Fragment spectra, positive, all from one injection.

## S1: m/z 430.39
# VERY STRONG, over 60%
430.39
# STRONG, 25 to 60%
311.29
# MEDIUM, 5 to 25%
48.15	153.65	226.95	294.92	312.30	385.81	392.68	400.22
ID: Ion formula C25H52NO4+; adduct and structure open. A better scan would help confirm this. Retention time: 14.5 min.

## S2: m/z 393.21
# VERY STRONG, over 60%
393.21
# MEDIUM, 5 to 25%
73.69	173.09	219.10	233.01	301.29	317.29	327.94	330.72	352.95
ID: Best ion formula, uncertain: C25H29O4+. A better scan would help confirm this. Retention time: 17.4 min.

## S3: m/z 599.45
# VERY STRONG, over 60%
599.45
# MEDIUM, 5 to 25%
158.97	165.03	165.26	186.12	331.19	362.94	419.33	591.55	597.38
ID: Best ion formula, uncertain: C32H64NaO8+. Another ion of the same compound would help confirm this. Retention time: 17.6 min.

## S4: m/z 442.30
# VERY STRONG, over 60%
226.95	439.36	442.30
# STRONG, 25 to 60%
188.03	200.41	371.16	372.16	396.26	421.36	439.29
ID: Best ion formula, uncertain: C20H44NO9+. The call may need more than this one scan. Retention time: 19.1 min.

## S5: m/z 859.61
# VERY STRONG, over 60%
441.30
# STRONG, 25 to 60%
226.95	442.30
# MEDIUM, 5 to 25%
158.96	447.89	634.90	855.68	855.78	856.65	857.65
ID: Ion formula C52H84NaO8+; adduct and structure open. A better scan would help confirm this. Retention time: 19.6 min.

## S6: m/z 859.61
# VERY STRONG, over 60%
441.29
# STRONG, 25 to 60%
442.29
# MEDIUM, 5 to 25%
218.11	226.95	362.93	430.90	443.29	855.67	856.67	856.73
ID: Ion formula C52H84NaO8+; adduct and structure open. A better scan would help confirm this. Retention time: 19.6 min.
Candidates for C26H42O4 [2M+Na]+, with the chance of each: 23% Diisononyl phthalate, CC(C)CCCCCCOC(=O)c1ccccc1C(=O)OCCCCCCC(C)C; 9% bis(2,4-dimethylheptyl) benzene-1,2-dicarboxylate, CCCC(C)CC(C)COC(=O)c1ccccc1C(=O)OCC(C)CC(C)CCC; 8% Bis(3,5,5-trimethylhexyl) phthalate, CC(CCOC(=O)c1ccccc1C(=O)OCCC(C)CC(C)(C)C)CC(C)(C)C; 5% Dinonyl phthalate, CCCCCCCCCOC(=O)c1ccccc1C(=O)OCCCCCCCCC; 4% bis(2,6-dimethylheptyl) benzene-1,2-dicarboxylate, CC(C)CCCC(C)COC(=O)c1ccccc1C(=O)OCC(C)CCCC(C)C; 51% other

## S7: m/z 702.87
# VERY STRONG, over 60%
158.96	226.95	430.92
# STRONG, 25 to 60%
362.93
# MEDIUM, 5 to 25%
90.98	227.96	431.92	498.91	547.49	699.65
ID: Reads as salt cluster ion (C10H6O16F6Na9+). A better scan would help confirm this. Retention time: 19.8 min.

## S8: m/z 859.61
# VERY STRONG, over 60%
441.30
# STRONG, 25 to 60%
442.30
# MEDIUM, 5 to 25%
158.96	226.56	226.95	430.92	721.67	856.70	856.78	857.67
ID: Ion formula C52H84NaO8+; adduct and structure open. A better scan would help confirm this. Retention time: 19.8 min.

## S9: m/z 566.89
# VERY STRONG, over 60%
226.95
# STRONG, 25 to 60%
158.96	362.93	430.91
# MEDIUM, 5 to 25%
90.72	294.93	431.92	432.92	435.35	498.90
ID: Likely inorganic or metal-containing ion. A better scan would help confirm this. Retention time: 20.1 min.

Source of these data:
Organism: Peltigera hymenina (lichen)
Mass spectrometer: maXis
Method: UHPLC C18, Maxis Q-TOF, positive ESI
Material: lichen surface scrape
Extract: 50:50 acetonitrile/water
Data set: Peltigera sp Lichen Average Surface Scrape
